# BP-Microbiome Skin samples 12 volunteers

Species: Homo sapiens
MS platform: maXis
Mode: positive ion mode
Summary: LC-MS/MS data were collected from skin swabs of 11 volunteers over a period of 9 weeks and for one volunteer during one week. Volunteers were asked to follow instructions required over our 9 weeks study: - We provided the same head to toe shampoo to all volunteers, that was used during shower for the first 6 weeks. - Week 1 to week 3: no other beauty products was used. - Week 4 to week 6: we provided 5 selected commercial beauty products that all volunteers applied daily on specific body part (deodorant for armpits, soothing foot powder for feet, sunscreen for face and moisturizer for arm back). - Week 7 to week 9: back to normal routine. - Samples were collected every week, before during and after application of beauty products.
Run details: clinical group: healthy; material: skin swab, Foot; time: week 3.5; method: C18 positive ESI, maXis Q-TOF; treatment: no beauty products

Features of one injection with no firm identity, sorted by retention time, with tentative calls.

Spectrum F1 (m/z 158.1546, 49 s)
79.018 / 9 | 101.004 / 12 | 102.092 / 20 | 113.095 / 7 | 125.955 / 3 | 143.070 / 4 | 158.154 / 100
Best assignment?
Ion formula probably C9H20NO+.

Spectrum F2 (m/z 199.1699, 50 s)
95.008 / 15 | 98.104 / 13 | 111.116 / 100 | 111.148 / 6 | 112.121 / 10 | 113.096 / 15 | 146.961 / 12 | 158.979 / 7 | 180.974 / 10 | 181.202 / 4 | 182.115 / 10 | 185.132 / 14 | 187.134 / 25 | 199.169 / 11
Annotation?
C12H23O2+; most likely C12H22O2 as [M+H]+. No structure assigned. Estimated probability 0.76.
Fragment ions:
m/z 199.169 precursor
m/z 113.096 C7H13O+ (C5H10O lost)
m/z 111.116 C8H15+ (C4H8O2 lost)

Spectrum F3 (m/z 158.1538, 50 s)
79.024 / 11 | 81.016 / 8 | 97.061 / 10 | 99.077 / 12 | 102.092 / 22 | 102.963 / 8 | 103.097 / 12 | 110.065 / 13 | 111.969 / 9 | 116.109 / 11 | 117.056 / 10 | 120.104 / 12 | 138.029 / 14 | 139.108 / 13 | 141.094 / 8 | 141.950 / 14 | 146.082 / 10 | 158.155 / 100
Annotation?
Ion formula probably C9H20NO+.

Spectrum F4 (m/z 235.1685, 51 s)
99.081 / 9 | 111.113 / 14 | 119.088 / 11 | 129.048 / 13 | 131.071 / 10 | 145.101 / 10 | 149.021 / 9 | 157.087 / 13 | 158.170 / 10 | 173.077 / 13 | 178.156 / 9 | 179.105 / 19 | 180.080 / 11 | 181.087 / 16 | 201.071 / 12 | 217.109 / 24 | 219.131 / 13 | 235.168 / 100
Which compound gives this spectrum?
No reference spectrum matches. No formula scored well. Mass differences fit C4H8 to 179.105. Small ions: 145.101 C11H13+.

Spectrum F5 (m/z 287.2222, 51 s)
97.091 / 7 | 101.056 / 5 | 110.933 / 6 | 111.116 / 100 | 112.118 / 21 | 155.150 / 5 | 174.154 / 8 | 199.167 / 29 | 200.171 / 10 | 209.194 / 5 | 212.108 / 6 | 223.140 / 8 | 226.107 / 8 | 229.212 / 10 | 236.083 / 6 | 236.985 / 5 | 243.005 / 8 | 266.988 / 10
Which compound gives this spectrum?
Ion formula probably C16H31O4+. Estimated probability 0.89.
Fragment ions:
m/z 199.167 C12H23O2+ (C4H8O2 lost)
m/z 111.116 C8H15+
Candidates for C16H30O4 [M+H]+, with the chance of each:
30% 2,2,4-Trimethyl-1,3-pentadienol diisobutyrate, CC(C)C(=O)OCC(C)(C)C(OC(=O)C(C)C)C(C)C
6% 2,4,4-trimethylpentane-1,3-diyl bis(2-methylpropanoate), CC(C)C(=O)OCC(C)C(OC(=O)C(C)C)C(C)(C)C
64% other

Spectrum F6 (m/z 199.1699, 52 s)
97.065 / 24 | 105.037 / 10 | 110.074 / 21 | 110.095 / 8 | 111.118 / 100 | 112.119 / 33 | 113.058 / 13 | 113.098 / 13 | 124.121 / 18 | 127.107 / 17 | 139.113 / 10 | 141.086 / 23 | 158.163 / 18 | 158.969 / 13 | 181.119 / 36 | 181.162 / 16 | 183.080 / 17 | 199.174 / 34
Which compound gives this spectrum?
C12H23O2+; most likely C12H22O2 as [M+H]+. No structure assigned.

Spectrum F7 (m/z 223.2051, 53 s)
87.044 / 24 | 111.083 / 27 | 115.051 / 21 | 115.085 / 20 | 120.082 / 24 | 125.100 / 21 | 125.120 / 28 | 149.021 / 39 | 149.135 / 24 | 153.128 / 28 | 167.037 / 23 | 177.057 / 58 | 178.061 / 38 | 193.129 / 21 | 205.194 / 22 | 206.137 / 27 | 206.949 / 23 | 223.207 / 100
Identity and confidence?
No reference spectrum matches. No formula scored well. Mass differences fit H2O to 205.194. Small ions: 153.128 C10H17O+.

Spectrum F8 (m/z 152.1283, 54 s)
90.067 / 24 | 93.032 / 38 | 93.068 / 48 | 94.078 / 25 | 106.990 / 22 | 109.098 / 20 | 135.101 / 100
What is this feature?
Ion formula probably C6H18NO3+. A better scan would help confirm this.

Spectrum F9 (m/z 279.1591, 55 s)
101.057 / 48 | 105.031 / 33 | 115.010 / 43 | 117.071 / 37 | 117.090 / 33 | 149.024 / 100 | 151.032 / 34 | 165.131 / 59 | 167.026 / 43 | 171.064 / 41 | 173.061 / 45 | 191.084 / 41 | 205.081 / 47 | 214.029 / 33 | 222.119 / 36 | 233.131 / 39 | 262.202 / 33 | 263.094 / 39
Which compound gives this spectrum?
Ion formula probably C16H23O4+. Much of the strong signal is not assigned to this ion.

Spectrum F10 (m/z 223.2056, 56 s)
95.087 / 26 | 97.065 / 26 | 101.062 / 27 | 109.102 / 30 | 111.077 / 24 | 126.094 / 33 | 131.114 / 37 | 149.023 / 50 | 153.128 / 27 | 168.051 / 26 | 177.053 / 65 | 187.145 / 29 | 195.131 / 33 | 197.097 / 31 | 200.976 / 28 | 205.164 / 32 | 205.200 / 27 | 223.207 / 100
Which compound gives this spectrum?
Ion formula probably C15H27O+. Much of the strong signal is not assigned to this ion.

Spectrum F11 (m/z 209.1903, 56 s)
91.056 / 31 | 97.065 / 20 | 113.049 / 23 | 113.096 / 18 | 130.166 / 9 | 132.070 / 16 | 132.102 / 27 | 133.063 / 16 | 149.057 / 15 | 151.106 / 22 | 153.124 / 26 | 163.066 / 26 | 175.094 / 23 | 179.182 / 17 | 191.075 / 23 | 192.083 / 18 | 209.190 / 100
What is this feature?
Ion formula probably C14H25O+. This spectrum alone may not be enough to confirm it. Much of the strong signal is not assigned to this ion.

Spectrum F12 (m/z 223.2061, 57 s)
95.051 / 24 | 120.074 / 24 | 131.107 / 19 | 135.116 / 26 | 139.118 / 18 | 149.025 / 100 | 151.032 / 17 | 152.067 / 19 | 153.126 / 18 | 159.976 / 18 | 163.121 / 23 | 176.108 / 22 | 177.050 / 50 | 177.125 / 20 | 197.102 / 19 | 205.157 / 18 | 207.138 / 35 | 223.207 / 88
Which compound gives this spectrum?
Ion formula probably C15H27O+. A better scan would help confirm this. Much of the strong signal is not assigned to this ion.

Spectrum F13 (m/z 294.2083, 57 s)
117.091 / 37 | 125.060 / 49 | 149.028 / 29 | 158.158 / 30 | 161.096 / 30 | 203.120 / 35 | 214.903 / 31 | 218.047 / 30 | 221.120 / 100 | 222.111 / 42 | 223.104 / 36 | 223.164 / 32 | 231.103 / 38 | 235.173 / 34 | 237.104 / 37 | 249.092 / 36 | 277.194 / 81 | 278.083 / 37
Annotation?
Ion formula probably C17H28NO3+. A better scan would help confirm this. Much of the strong signal is not assigned to this ion.

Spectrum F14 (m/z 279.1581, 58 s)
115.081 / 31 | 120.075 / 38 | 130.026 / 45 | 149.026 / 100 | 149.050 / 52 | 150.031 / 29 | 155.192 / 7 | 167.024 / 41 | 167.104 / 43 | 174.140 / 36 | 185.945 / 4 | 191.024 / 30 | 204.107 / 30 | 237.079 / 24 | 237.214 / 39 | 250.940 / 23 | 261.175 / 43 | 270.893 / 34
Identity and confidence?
Ion formula probably C16H23O4+. A better scan would help confirm this. Much of the strong signal is not assigned to this ion.

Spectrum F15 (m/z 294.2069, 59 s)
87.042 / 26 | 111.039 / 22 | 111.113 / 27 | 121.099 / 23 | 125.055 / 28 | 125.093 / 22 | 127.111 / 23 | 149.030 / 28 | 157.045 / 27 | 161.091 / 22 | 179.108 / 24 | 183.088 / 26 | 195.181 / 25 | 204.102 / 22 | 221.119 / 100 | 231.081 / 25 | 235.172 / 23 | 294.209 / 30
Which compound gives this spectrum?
Ion formula probably C17H28NO3+. Much of the strong signal is not assigned to this ion.

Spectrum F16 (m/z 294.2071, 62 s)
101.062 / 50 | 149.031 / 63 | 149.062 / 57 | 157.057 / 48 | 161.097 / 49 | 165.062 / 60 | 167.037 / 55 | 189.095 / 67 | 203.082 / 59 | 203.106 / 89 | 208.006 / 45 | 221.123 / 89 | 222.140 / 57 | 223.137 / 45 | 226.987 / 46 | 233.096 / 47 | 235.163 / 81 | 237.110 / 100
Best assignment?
Ion formula probably C17H28NO3+. Much of the strong signal is not assigned to this ion.

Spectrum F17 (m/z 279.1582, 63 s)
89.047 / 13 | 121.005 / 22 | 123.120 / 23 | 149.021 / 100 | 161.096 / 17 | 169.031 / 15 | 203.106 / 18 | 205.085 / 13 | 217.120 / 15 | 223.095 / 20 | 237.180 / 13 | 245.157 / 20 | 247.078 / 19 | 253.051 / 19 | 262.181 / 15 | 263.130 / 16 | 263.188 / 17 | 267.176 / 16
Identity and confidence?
C16H23O4+; most likely C16H22O4 as [M+H]+. No structure assigned. Much of the strong signal is not assigned to this ion.

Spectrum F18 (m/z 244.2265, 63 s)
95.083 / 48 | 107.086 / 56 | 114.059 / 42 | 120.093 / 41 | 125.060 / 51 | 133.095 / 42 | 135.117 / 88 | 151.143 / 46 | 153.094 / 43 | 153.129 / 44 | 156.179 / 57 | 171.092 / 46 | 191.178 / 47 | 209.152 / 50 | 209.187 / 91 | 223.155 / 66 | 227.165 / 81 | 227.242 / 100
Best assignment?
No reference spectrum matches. No formula scored well.

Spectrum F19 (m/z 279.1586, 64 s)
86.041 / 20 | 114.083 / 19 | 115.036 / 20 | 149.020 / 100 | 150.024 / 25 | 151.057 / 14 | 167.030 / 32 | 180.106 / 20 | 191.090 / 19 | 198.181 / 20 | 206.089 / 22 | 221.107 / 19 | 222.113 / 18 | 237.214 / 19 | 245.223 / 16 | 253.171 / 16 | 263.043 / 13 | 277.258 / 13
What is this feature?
C16H23O4+; most likely C16H22O4 as [M+H]+. No structure assigned. Much of the strong signal is not assigned to this ion.

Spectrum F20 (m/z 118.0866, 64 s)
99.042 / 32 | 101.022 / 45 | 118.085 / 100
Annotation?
Ion formula probably C5H12NO2+.

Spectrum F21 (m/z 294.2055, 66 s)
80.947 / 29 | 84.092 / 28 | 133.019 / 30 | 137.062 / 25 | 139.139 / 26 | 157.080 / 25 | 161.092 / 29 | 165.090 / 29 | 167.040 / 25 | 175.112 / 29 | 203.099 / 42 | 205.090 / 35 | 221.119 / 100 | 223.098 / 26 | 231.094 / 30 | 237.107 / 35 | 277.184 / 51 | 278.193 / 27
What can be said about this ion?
Ion formula probably C17H28NO3+. Much of the strong signal is not assigned to this ion.

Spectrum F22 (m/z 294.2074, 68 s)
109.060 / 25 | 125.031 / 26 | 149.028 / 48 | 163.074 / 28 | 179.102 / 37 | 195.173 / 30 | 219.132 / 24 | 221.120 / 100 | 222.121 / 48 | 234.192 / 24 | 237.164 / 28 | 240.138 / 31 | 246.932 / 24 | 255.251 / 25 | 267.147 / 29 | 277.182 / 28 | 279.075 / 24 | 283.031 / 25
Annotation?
Ion formula probably C17H28NO3+. A better scan would help confirm this. Much of the strong signal is not assigned to this ion.

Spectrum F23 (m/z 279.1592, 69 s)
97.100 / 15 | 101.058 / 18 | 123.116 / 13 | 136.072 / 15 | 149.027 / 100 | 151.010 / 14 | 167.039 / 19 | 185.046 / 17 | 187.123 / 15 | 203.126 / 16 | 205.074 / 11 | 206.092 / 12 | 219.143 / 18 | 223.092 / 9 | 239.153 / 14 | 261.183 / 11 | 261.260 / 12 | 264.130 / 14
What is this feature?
C16H23O4+; most likely C16H22O4 as [M+H]+. No structure assigned. Much of the strong signal is not assigned to this ion.

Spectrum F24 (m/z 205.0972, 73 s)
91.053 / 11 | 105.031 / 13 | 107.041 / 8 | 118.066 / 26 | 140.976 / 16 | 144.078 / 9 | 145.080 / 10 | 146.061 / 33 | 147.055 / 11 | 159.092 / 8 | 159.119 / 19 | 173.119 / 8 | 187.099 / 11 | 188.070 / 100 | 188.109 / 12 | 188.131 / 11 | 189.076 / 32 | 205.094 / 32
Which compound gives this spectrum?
C11H13N2O2+; most likely C11H12N2O2 as [M+H]+. No structure assigned. Estimated probability 0.85.
Fragment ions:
m/z 188.070 C11H10NO2+ (NH3 lost)
m/z 159.092 C10H11N2+ (CH2O2 lost)
m/z 147.055 C8H7N2O+ (C3H6O lost)
m/z 146.061 C9H8NO+ (C2H5NO lost)
m/z 118.066 C8H8N+ (C3H5NO2 lost)
Candidates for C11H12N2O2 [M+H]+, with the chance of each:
9% 2-(1H-indol-3-ylmethylamino)acetic acid, O=C(O)CNCc1c[nH]c2ccccc12
7% Tryptophan, NC(Cc1c[nH]c2ccccc12)C(=O)O
84% other

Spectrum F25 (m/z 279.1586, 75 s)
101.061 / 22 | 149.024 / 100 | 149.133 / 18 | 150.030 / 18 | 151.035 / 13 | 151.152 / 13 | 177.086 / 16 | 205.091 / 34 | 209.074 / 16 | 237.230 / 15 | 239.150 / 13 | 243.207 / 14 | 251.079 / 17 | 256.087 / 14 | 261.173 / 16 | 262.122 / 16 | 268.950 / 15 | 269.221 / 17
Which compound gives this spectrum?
Tentatively Dibutyl phthalate, CCCCOC(=O)c1ccccc1C(=O)OCCCC or a related isomer (C16H22O4, [M+H]+). Much of the strong signal is not assigned to this ion.
